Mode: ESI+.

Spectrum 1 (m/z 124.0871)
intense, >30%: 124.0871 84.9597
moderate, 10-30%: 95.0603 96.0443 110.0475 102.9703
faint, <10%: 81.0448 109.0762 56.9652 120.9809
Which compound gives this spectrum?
Best ion formula, uncertain: C6H10N3+. Retention time: 15 s.

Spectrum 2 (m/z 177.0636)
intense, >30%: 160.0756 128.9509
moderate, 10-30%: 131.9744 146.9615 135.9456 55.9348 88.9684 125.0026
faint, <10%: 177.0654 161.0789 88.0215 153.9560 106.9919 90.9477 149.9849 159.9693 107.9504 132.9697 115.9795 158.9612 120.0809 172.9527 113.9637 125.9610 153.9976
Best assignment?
Composition C7H10N2NaO2+; not identified further. This ion alone may not settle the call. Much of the strong signal is not assigned to this ion. Retention time: 25 s.

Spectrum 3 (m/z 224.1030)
intense, >30%: 206.0925 [C10H12N3O2+ loss of H2O] 112.0506 [C4H6N3O+ loss of C6H8O2]
moderate, 10-30%: 200.9726 164.0819 [C8H10N3O+ loss of C2H4O2] 155.9746 207.0965 88.0756 [C4H10NO+ loss of C6H4N2O2]
faint, <10%: 177.9566 141.9590 113.9638 137.9642 178.0866 156.9825 207.1129 114.0661 [C4H8N3O+ loss of C6H6O2] 122.0602 [C7H8NO+ loss of C3H6N2O2] 159.9690
What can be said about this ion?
Likely formula C10H13N3O3 ([M+H]+, ion C10H14N3O3+). This scan alone may not settle the call. (p = 0.76). Retention time: 26 s.

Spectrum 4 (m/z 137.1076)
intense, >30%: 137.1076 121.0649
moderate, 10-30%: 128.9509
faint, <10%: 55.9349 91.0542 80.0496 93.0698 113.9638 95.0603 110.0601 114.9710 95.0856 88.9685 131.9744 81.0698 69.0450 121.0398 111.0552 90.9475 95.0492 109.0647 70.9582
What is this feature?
Best ion formula, uncertain: C8H13N2+. The call may need more than this one scan. Retention time: 27 s.

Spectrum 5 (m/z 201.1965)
intense, >30%: 86.0965 [C5H12N+ loss of C6H13NO] 201.1964 [C11H25N2O+ precursor] 184.1698 [C11H22NO+ loss of NH3]
moderate, 10-30%: 131.9745 71.0858 [C5H11+ loss of C6H14N2O] 132.9699
faint, <10%: 103.1229 [C5H15N2+ loss of C6H10O] 99.0805 [C6H11O+ loss of C5H14N2] 115.9793 159.9692 87.0998 128.1071 [C7H14NO+ loss of C4H11N] 149.9849 128.1436 [C8H18N+ loss of C3H7NO]
Identity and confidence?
Tentatively N-(5-aminopentyl)hexanamide, CCCCCC(=O)NCCCCCN or a related isomer (C11H24N2O, [M+H]+). This structure is predicted, not taken from a compound database. Class: Carboximidic acids and derivatives. (p = 0.54). Retention time: 135 s.
Possible structures for C11H24N2O [M+H]+ (probability): N-(5-aminopentyl)hexanamide, CCCCCC(=O)NCCCCCN (in silico) (0.54); something else (0.46)

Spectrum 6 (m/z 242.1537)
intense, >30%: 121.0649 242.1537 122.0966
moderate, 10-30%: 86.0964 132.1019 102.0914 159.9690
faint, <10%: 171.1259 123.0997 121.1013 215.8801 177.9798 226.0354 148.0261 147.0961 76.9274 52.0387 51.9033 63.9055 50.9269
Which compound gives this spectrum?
Formula candidates: C16H20NO+, score 0.85. If right, neutral C16H19NO, [M+H]+. If C16H20NO+: peaks explained: 122.0966 C8H12N+, 121.1013 C9H13+, 121.0649 C8H9O+, 102.0914 C5H12NO+, 86.0964 C5H12N+. Retention time: 138 s.

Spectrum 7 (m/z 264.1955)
intense, >30%: 58.0655 [C3H8N+ dimethyliminium]
moderate, 10-30%: 264.1953 [C16H26NO2+ precursor] 246.1852 [C16H24NO+ loss of H2O] 128.9536
faint, <10%: 95.0857 [C7H11+ loss of C9H15NO2] 101.0597 [C5H9O2+ loss of C11H17N] 247.1886 86.0963 [C5H12N+ loss of C11H14O2]
Best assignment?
Likely Desvenlafaxine, CN(C)CC(c1ccc(O)cc1)C1(O)CCCCC1 (C16H25NO2, [M+H]+). Class: Organooxygen compounds. (p = 0.89). Retention time: 151 s.
Possible structures for C16H25NO2 [M+H]+ (probability): Desvenlafaxine, CN(C)CC(c1ccc(O)cc1)C1(O)CCCCC1 (0.89); something else (0.11)

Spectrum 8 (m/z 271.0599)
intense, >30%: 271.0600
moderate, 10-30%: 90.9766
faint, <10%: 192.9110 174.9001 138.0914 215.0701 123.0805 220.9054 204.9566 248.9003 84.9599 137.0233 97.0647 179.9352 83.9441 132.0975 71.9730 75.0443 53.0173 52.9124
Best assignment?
Composition C15H11O5+; not identified further. This scan alone may not settle the call. Retention time: 185 s.

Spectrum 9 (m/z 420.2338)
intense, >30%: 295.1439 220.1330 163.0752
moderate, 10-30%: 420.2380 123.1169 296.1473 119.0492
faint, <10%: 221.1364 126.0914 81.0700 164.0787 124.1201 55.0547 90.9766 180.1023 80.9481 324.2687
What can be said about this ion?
Fragments with one fitting formula: 126.0914 C7H12NO+, 123.1169 C9H15+, 81.0700 C6H9+, 55.0547 C4H7+. Formula candidates: C18H34N3O8+, score 0.09. Retention time: 201 s.

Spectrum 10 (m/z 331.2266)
intense, >30%: 313.2159 [C21H29O2+ loss of H2O] 91.0542 [C7H7+] 128.9536
moderate, 10-30%: 240.2686 314.2195 331.2260 [C21H31O3+ precursor] 58.0657 193.1229 [C12H17O2+ loss of C9H14O] 80.9481 201.0916 [C13H13O2+ loss of C8H18O] 149.0600 [C9H9O2+ loss of C12H22O] 95.0856 [C7H11+] 133.1015 [C10H13+ loss of C11H18O3] 81.0701 [C6H9+]
faint, <10%: 257.1539 [C17H21O2+ loss of C4H10O] 105.0700 [C8H9+] 109.1014 [C8H13+] 233.1530 [C15H21O2+ loss of C6H10O] 67.0546 [C5H7+] 91.8895 93.0701 [C7H9+] 69.0703 [C5H9+] 121.1016 [C9H13+] 83.0859 [C6H11+] 231.1378 [C15H19O2+ loss of C6H12O] 149.0964 [C10H13O+ loss of C11H18O2] 91.8872 295.2048 [C21H27O+ loss of 2 H2O]
What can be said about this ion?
Tentatively 11-Hydroxy-THC, CCCCCc1cc(O)c2c(c1)OC(C)(C)C1CCC(CO)=CC21 or a related isomer (C21H30O3, [M+H]+). (p = 0.51). Retention time: 328 s.
Possible structures for C21H30O3 [M+H]+ (probability): 11-Hydroxy-THC, CCCCCc1cc(O)c2c(c1)OC(C)(C)C1CCC(CO)=CC21 (0.16); 7-Hydroxycannabidiol, C=C(C)C1CCC(CO)=CC1c1c(O)cc(CCCCC)cc1O (0.13); 8-Hydroxy-delta-9-THC, CCCCCc1cc(O)c2c(c1)OC(C)(C)C1CC(O)C(C)=CC21 (0.12); 6beta-hydroxycannabidiol, C=C(C)C1CC(O)C(C)=CC1c1c(O)cc(CCCCC)cc1O (0.08); CCCCCc1cc(O)c2c(c1)OC(C)(C)C1CC=C(C)C(O)C21 (0.05); something else (0.46)

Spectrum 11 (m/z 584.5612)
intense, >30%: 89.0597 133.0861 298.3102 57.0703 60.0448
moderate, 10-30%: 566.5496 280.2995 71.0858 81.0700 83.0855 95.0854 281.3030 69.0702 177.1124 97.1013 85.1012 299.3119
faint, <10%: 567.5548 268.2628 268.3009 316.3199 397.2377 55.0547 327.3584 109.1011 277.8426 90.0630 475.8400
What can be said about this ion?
Fragments with one fitting formula: 133.0861 C6H13O3+, 109.1011 C8H13+, 97.1013 C7H13+, 95.0854 C7H11+, 89.0597 C4H9O2+, 85.1012 C6H13+, 83.0855 C6H11+, 81.0700 C6H9+, 71.0858 C5H11+, 69.0702 C5H9+, 60.0448 C2H6NO+, 57.0703 C4H9+, 55.0547 C4H7+. Retention time: 399 s.

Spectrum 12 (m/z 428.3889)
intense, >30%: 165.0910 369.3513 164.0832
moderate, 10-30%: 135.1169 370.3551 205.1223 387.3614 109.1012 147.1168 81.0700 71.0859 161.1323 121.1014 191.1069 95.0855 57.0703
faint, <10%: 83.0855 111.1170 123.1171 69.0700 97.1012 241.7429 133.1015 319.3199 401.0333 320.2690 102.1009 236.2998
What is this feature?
Fragments with one fitting formula: 161.1323 C12H17+, 147.1168 C11H15+, 135.1169 C10H15+, 133.1015 C10H13+, 123.1171 C9H15+, 121.1014 C9H13+, 111.1170 C8H15+, 109.1012 C8H13+, 97.1012 C7H13+, 95.0855 C7H11+, 83.0855 C6H11+, 81.0700 C6H9+, 71.0859 C5H11+, 69.0700 C5H9+, 57.0703 C4H9+. Retention time: 453 s.

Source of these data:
Source: Homo sapiens
Instrument: Q Exactive
Preparation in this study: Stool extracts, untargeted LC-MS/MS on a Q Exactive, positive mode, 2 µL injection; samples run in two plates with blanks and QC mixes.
Method: positive mode, Q Exactive
Clinical group: schizophrenia
Material: stool
Title: Schizophrenia and aging study
